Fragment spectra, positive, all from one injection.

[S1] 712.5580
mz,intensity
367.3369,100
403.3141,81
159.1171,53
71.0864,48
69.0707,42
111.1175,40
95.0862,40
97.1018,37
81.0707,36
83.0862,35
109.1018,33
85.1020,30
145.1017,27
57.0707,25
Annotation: Small ions: 145.1017 C11H13+, 111.1175 C8H15+, 109.1018 C8H13+, 97.1018 C7H13+, 95.0862 C7H11+, 85.1020 C6H13+, 83.0862 C6H11+, 81.0707 C6H9+, 71.0864 C5H11+, 69.0707 C5H9+, 57.0707 C4H9+. No formula scored well. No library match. RT = 1041 s

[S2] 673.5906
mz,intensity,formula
673.5904,100,precursor
305.2454,16,C18H34NaO2+
147.1171,3,C11H15+
109.1015,3,C8H13+
81.0708,2,C6H9+
93.0705,1,C7H9+
161.1332,1,C12H17+
74.9554,1,
95.0862,1,C7H11+
369.3541,1,
149.1326,1,C11H17+
306.2474,1,
175.1489,1,C13H19+
83.0863,1,C6H11+
Annotation: Probably CE 18:1, C45H78O2, as [M+Na]+. Another ion of the same compound would help confirm this. RT = 1042 s

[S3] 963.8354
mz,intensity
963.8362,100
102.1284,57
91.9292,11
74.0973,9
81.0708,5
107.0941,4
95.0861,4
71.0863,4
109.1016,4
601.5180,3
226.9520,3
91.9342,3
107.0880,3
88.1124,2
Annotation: Tentative composition C61H112NaO6+. A better scan would help confirm this. RT = 1043 s

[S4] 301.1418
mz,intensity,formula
301.1420,100,precursor
95.0864,6,C7H11+
91.9289,5,
106.0660,4,
107.0860,3,C8H11+
109.1016,3,C8H13+
81.0706,3,C6H9+
189.1646,3,C14H21+
147.1172,3,C11H15+
121.1017,3,C9H13+
105.0704,2,C8H9+
149.1331,1,C11H17+
175.1483,1,C13H19+
93.0705,1,C7H9+
Annotation: Tentative composition C16H22NaO4+. RT = 1043 s

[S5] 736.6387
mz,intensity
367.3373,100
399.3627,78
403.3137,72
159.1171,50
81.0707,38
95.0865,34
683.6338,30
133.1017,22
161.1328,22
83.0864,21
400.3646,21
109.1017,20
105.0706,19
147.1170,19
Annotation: Small ions: 133.1017 C10H13+, 109.1017 C8H13+, 105.0706 C8H9+, 95.0865 C7H11+, 83.0864 C6H11+, 81.0707 C6H9+. No formula scored well. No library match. RT = 1044 s

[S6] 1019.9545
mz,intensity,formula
369.3526,100,C27H45+
147.1172,31,C11H15+
161.1330,23,C12H17+
95.0863,20,C7H11+
81.0707,19,C6H9+
109.1017,17,C8H13+
135.1172,16,C10H15+
370.3556,16,
175.1487,13,C13H19+
121.1019,11,C9H13+
149.1329,11,C11H17+
107.0863,10,C8H11+
133.1019,10,C10H13+
119.0864,9,C9H11+
Annotation: Tentatively CC(C)CCCC(C)C1CCC2C3CC=C4CC(CCCCCCCCC=CCCCCCCCC(=O)OC5CCC6(C)C(=CCC7C6CCC6(C)C(C(C)CCCC(C)C)CCC76)C5)CCC4(C)C3CCC12C or a related isomer (C72H122O2, [M+H]+). A better scan would help confirm this. RT = 1045 s.
Chance of each structure for C72H122O2 [M+H]+: CC(C)CCCC(C)C1CCC2C3CC=C4CC(CCCCCCCCC=CCCCCCCCC(=O)OC5CCC6(C)C(=CCC7C6CCC6(C)C(C(C)CCCC(C)C)CCC76)C5)CCC4(C)C3CCC12C: 0.62 | other: 0.38

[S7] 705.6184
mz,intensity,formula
399.3629,100,
705.6168,74,precursor
184.0737,29,
159.1171,10,C12H15+
400.3665,10,
90.9775,7,
307.2611,7,C18H36NaO2+
91.9326,6,
64.9781,6,
125.0001,6,
95.0860,6,C7H11+
226.9522,6,
158.0314,5,
278.8725,4,
Annotation: Ion C46H82NaO3+, likely [M+Na]+ of C46H82O3; structure open. Another ion of the same compound would help confirm this. RT = 1046 s

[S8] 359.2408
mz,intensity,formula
359.2413,100,precursor
341.3056,12,
95.0862,6,C7H11+
57.0706,6,C4H9+
91.9288,6,
71.0864,5,C5H11+
85.1018,5,C6H13+
97.1019,2,C7H13+
109.1020,2,C8H13+
267.2686,2,
81.0705,2,C6H9+
123.1174,2,C9H15+
343.2782,1,
83.0863,1,C6H11+
Annotation: Ion C17H36NaO6+, likely [M+Na]+ of C17H36O6; structure open. Class: Organooxygen compounds. Another ion of the same compound would help confirm this. RT = 1048 s

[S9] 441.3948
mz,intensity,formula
59.0614,100,
71.0864,66,C5H11+
57.0709,65,C4H9+
101.0605,63,C5H9O2+
129.0549,56,C6H9O3+
111.0445,52,C6H7O2+
147.0655,47,C6H11O4+
85.1020,36,C6H13+
88.1126,22,
91.9322,21,
55.0551,10,C4H7+
241.1806,8,C14H25O3+
102.1284,7,
83.0498,6,C5H7O+
Annotation: Ion C27H53O4+, likely [M+H]+ of C27H52O4; structure open. RT = 1050 s.
Chance of each structure for C27H52O4 [M+H]+: CCCCCCCCCCCCCOC(=O)CCCCC(=O)OCCCCCCCC (in silico): 0.14 | other: 0.86

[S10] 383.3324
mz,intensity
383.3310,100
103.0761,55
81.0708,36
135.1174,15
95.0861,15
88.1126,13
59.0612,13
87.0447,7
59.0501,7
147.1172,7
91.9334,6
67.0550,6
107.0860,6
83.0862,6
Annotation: Tentative composition C27H43O+. A better scan would help confirm this. RT = 1052 s

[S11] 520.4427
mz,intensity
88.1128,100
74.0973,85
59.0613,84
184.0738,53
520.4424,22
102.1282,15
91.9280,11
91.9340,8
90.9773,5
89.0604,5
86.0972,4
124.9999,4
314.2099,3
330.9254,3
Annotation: Small ions: 102.1282 C6H16N+, 88.1128 C5H14N+, 74.0973 C4H12N+, 59.0613 C2H7N2+. No formula scored well. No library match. RT = 1053 s

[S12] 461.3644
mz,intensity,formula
85.1018,100,C6H13+
71.0864,86,C5H11+
149.0240,80,C8H5O3+
59.0613,77,
57.0708,64,C4H9+
88.1126,12,
90.9772,10,
210.8417,6,
107.9677,6,
172.9799,5,
281.1843,5,
155.0736,5,
231.9951,5,
105.0519,5,
Annotation: Tentatively CC(C)CCCCCCCCOC(=O)c1ccccc1C(=O)OCCCCCCCC(C)C or a related isomer (C29H48O4, [M+H]+). RT = 1053 s.
Chance of each structure for C29H48O4 [M+H]+: CC(C)CCCCCCCCOC(=O)c1ccccc1C(=O)OCCCCCCCC(C)C: 0.08 | 1-O-decyl 2-O-undecyl benzene-1,2-dicarboxylate, CCCCCCCCCCCOC(=O)c1ccccc1C(=O)OCCCCCCCCCC: 0.08 | CC(C)CCCCCCCCCCOC(=O)c1ccccc1C(=O)OCCCCCC(C)C: 0.05 | 1-O-decyl 2-O-(9-methyldecyl) benzene-1,2-dicarboxylate, CCCCCCCCCCOC(=O)c1ccccc1C(=O)OCCCCCCCCC(C)C: 0.04 | 2-O-(8-methylnonyl) 1-O-undecyl benzene-1,2-dicarboxylate, CCCCCCCCCCCOC(=O)c1ccccc1C(=O)OCCCCCCCC(C)C: 0.03 | other: 0.72

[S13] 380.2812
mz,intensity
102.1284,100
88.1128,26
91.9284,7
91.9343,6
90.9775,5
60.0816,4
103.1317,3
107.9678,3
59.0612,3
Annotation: Small ions: 102.1284 C6H16N+, 88.1128 C5H14N+. Formula candidates: C22H38NO4+ 0.49. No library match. RT = 1054 s

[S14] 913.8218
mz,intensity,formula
913.8215,100,precursor
71.0866,12,C5H11+
607.5701,11,
95.0863,10,C7H11+
629.5499,7,C39H74NaO4+
85.1019,4,C6H13+
81.0708,4,C6H9+
97.1020,4,C7H13+
109.1017,3,C8H13+
90.9773,3,
83.0864,3,C6H11+
226.9529,3,
67.0553,2,C5H7+
111.1170,2,C8H15+
Annotation: Tentative composition C57H110NaO6+. RT = 1056 s

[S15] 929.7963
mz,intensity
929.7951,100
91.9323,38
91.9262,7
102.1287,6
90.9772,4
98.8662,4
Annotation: Ion formula C57H110KO6+; adduct and structure open. Another ion of the same compound would help confirm this. RT = 1057 s

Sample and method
Species: Homo sapiens
MS platform: Q-Exactive
Preparation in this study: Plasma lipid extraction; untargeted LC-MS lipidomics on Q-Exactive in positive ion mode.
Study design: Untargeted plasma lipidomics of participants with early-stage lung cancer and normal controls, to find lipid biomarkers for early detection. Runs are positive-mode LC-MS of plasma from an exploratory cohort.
Material: plasma
Clinical group: early-stage lung cancer
Method: positive mode LC-MS, Q-Exactive
Project: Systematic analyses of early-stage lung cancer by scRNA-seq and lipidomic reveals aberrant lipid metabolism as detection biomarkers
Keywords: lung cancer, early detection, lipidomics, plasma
